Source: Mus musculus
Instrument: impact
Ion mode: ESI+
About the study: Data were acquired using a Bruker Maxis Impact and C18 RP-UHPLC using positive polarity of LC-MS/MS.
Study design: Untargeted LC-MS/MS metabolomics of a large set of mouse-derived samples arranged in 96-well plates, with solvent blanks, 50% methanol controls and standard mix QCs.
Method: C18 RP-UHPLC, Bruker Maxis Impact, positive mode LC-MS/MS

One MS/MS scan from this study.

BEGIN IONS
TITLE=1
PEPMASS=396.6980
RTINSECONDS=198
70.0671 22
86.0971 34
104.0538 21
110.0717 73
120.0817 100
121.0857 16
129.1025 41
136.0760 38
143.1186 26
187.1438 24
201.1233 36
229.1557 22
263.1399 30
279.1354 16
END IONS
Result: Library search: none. No confident formula. By mass alone: 143.1186 C7H15N2O+, 110.0717 C5H8N3+, 86.0971 C5H12N+. Often a marker: 110.0717 (histidine immonium), 86.0971 (leucine or isoleucine immonium); isomers are possible.
